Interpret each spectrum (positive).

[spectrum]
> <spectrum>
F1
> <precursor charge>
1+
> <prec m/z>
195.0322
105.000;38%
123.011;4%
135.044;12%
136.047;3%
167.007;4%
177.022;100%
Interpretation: Best ion formula, uncertain: C6H11O5S+. Estimated probability 0.59. Observed at 4.9 min.
Peaks: 105.000 C3H5O2S+ (loss of C3H6O3); 177.022 C6H9O4S+ (loss of H2O)
Possible structures for C6H10O5S [M+H]+ (probability): 0.30 3-(2-carboxyethylsulfinyl)propanoic acid, O=C(O)CCS(=O)CCC(=O)O; 0.70 not listed

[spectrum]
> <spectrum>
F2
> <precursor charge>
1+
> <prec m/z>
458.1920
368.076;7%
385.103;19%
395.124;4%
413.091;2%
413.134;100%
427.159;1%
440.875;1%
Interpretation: Candidate ion formulas, none certain: C23H28N3O7+ 0.22; C21H33NO8P+ 0.20. Neutral losses: C2H7N to 413.134. Observed at 5.1 min.

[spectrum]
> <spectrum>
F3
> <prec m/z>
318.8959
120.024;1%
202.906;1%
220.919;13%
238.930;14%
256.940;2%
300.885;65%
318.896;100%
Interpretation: Reads as inorganic or metal-containing ion. Estimated probability 0.80. Observed at 6.2 min.

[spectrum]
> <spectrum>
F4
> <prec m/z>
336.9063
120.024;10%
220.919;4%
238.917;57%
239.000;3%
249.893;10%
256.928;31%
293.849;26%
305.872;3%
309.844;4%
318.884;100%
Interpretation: Reads as inorganic or metal-containing ion. Estimated probability 0.80. Observed at 6.3 min.

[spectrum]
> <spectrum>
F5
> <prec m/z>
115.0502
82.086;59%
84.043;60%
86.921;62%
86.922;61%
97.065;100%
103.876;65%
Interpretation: Likely formula C4H6N2O2 ([M+H]+, ion C4H7N2O2+). Observed at 6.4 min.

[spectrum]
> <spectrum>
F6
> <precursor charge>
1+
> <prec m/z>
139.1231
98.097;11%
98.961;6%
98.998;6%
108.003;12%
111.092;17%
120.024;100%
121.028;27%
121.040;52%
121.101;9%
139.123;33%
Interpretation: Best ion formula, uncertain: C8H15N2+. Much of the strong signal is not assigned to this ion. Observed at 6.5 min.

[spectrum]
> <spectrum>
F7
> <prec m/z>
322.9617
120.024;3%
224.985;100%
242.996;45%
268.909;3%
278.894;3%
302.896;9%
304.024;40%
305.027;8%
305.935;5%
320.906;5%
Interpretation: Reads as inorganic or metal-containing ion. Estimated probability 0.80. Observed at 6.6 min.

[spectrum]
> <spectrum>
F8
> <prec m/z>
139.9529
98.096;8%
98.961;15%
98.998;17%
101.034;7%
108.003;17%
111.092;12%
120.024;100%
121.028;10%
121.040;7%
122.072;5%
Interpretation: Unknown. Observed at 6.7 min.

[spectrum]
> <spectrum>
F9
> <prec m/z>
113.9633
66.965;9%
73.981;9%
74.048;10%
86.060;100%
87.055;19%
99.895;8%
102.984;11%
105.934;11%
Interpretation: No confident match or formula. Observed at 7.4 min.

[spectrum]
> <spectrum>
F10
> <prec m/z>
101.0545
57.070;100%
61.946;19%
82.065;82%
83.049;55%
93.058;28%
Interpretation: No confident match or formula. Observed at 7.4 min.

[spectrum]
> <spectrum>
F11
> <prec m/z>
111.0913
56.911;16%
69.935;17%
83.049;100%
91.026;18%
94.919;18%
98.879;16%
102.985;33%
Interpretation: Best ion formula, uncertain: C6H11N2+. Much of the strong signal is not assigned to this ion. Observed at 7.5 min.

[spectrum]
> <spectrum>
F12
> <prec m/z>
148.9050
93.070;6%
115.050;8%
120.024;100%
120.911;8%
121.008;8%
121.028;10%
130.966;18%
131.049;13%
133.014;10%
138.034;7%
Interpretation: Unknown. Observed at 7.5 min.

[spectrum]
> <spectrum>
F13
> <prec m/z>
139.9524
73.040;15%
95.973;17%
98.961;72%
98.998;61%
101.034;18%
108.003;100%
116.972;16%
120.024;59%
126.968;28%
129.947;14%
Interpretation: Unassigned. Observed at 7.6 min.

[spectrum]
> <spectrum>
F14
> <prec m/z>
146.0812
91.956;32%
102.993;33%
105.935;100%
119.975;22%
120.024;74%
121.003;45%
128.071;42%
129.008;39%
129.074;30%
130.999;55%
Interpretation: Likely formula C6H11NO3 ([M+H]+, ion C6H12NO3+). Much of the strong signal is not assigned to this ion. Observed at 8.2 min.

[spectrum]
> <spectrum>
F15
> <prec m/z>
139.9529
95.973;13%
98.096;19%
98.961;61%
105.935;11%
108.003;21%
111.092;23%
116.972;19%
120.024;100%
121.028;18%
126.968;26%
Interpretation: Unassigned. Observed at 8.6 min.

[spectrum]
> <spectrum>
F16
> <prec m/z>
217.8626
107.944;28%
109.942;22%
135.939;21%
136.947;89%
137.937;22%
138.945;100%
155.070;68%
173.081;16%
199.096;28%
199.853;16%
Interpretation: Reads as inorganic or metal-containing ion. Estimated probability 0.80. Observed at 9.7 min.

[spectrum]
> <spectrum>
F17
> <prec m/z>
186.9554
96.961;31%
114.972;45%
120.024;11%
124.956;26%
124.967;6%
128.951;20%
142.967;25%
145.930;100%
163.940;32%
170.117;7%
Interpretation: Reads as inorganic or metal-containing ion. Estimated probability 0.80. Observed at 10.9 min.

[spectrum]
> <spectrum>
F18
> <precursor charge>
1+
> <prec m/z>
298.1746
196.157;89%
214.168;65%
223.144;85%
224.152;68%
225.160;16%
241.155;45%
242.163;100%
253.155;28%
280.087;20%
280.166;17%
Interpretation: Candidate ion formulas, none certain: C14H24N3O4+ 0.80. Top candidate: [M+H]+ of C14H23N3O4. If C14H24N3O4+: assigned ions: 280.166 C14H22N3O3+, 253.155 C13H21N2O3+, 241.155 C12H21N2O3+, 225.160 C12H21N2O2+, 223.144 C12H19N2O2+. Neutral losses: H2O to 280.166, CH3NO to 253.155, C2H5NO2 to 223.144. Observed at 12.8 min.

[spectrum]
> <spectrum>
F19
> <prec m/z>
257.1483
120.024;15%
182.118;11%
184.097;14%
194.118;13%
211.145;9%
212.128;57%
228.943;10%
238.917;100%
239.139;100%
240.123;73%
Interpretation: Best ion formula, uncertain: C12H21N2O4+. Estimated probability 0.84. Observed at 12.8 min.
Peaks: 182.118 C10H16NO2+ (loss of C2H5NO2); 184.097 C9H14NO3+ (loss of C3H7NO); 194.118 C11H16NO2+ (loss of CH5NO2); 211.145 C11H19N2O2+ (loss of CH2O2); 212.128 C11H18NO3+ (loss of CH3NO); 239.139 C12H19N2O3+ (loss of H2O); 240.123 C12H18NO4+ (loss of NH3)

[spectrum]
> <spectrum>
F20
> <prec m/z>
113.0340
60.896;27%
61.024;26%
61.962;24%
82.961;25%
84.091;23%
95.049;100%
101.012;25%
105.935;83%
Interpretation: Best ion formula, uncertain: C4H5N2O2+. Much of the strong signal is not assigned to this ion. Observed at 13.6 min.

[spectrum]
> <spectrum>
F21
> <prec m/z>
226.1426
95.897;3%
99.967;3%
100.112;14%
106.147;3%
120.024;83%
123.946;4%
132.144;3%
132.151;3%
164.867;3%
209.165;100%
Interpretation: Best ion formula, uncertain: C12H20NO3+. Another ion of the same compound would help confirm this. Much of the strong signal is not assigned to this ion. Observed at 13.6 min.

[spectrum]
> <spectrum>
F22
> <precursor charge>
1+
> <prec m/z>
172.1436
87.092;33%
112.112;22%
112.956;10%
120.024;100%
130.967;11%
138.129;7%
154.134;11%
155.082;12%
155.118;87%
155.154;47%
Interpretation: Neutral losses: NH3 to 155.118, H2O to 154.134. Observed at 13.9 min.

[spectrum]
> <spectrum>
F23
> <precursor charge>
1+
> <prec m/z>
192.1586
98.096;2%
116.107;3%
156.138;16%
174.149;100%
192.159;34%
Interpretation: [M+H]+ of C9H21NO3; a weak lead is Triisopropanolamine, CC(O)CN(CC(C)O)CC(C)O or something close to it. Class: Organonitrogen compounds. Estimated probability 0.61. Observed at 14.1 min.
Peaks: 156.138 C9H18NO+ (loss of 2 H2O); 174.149 C9H20NO2+ (loss of H2O); 192.159 precursor
Possible structures for C9H21NO3 [M+H]+ (probability): 0.26 Triisopropanolamine, CC(O)CN(CC(C)O)CC(C)O; 0.74 not listed

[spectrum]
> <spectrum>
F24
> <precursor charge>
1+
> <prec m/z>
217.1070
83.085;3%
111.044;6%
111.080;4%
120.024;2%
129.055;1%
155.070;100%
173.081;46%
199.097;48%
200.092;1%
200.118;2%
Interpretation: Best ion formula, uncertain: C10H17O5+. The call may need more than this one scan. Estimated probability 0.80. Observed at 14.5 min.
Peaks: 111.044 C6H7O2+; 155.070 C8H11O3+ (loss of C2H6O2); 173.081 C8H13O4+ (loss of C2H4O); 199.097 C10H15O4+ (loss of H2O)
Possible structures (probability): 0.10 bis(2-hydroxyethyl) hexanedioate, O=C(CCCCC(=O)OCCO)OCCO as [M+H-H2O]+; 0.10 Lactone G (AA-DEG), O=C1CCCCC(=O)OCCOCCO1 as [M+H]+; 0.07 6-[2-(2-hydroxyethoxy)ethoxy]-6-oxohexanoic acid, O=C(O)CCCCC(=O)OCCOCCO as [M+H-H2O]+; 0.73 not listed

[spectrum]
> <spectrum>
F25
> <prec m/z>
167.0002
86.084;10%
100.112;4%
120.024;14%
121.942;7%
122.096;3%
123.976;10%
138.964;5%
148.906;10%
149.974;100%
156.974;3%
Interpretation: Candidate ion formulas, none certain: C7H4ClN2O+ 0.35. Neutral losses: NH3 to 149.974. Observed at 14.6 min.

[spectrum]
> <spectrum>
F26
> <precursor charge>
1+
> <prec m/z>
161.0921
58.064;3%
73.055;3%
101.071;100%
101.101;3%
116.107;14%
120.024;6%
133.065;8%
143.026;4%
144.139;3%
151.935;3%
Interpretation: Likely formula C6H12N2O3 ([M+H]+, ion C6H13N2O3+). Estimated probability 0.76. Observed at 14.9 min.
Peaks: 101.071 C4H9N2O+ (loss of C2H4O2)

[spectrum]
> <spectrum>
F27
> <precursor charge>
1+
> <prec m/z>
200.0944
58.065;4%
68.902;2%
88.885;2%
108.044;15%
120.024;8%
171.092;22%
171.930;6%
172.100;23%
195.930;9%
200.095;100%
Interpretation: Neutral losses: CO to 172.100. Observed at 15.2 min.

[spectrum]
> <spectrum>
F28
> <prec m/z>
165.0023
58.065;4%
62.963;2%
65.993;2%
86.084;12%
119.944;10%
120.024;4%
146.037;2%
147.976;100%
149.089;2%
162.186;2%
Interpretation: Best ion formula, uncertain: C4H10BrN2+. Estimated probability 0.60. Observed at 15.2 min.
Peaks: 119.944 C2H3BrN+ (loss of C2H7N); 147.976 C4H7BrN+ (loss of NH3)

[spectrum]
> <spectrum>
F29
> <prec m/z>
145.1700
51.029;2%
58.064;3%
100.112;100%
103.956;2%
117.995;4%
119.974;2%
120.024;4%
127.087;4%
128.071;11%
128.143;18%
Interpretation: Best ion formula, uncertain: C8H21N2+. The call may need more than this one scan. Estimated probability 0.80. Observed at 15.3 min.
Peaks: 100.112 C6H14N+ (loss of C2H7N); 128.143 C8H18N+ (loss of NH3)

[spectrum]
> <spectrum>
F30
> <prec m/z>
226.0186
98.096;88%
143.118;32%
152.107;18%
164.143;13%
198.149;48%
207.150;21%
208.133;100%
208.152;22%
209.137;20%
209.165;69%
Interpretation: Unknown. Observed at 15.5 min.

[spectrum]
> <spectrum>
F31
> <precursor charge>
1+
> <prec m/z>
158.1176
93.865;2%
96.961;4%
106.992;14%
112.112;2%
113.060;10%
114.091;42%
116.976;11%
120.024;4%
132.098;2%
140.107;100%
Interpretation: Best ion formula, uncertain: C8H16NO2+. The call may need more than this one scan. Estimated probability 0.63. Observed at 16.0 min.
Peaks: 113.060 C6H9O2+ (loss of C2H7N); 114.091 C6H12NO+ (loss of C2H4O); 140.107 C8H14NO+ (loss of H2O)

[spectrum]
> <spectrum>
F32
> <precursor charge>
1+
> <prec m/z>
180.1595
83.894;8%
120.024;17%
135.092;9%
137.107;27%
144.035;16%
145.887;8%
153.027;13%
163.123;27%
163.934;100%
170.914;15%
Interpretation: No annotation. Observed at 16.1 min.

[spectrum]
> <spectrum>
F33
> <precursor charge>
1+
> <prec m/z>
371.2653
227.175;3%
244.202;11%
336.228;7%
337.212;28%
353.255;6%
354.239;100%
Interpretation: [M+H]+ of C18H34N4O4; a weak lead is N'-[6-[(6-amino-6-oxohexanoyl)amino]hexyl]hexanediamide, NC(=O)CCCCC(=O)NCCCCCCNC(=O)CCCCC(N)=O or something close to it. Estimated probability 0.50. Observed at 18.5 min.
Peaks: 244.202 C12H26N3O2+; 336.228 C18H30N3O3+ (loss of H2O + NH3); 353.255 C18H33N4O3+ (loss of H2O); 354.239 C18H32N3O4+ (loss of NH3)
Possible structures for C18H34N4O4 [M+H]+ (probability): 0.23 N'-[6-[(6-amino-6-oxohexanoyl)amino]hexyl]hexanediamide, NC(=O)CCCCC(=O)NCCCCCCNC(=O)CCCCC(N)=O; 0.77 not listed

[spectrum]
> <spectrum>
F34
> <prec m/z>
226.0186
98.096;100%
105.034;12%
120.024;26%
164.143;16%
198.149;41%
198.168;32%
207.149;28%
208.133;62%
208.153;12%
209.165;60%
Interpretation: Unknown. Observed at 18.7 min.

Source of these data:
Source given for the study: environmental samples
MS platform: LTQ Orbitrap Velos Pro
Preparation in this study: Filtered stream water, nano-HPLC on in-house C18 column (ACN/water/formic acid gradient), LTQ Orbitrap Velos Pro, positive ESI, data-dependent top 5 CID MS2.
This injection: treatment: DBNPA biocide; time: day 21; material: stream water; setting: East Elk stream; health: hydraulic fracturing unimpacted; microcosm type: abiotic
Dataset: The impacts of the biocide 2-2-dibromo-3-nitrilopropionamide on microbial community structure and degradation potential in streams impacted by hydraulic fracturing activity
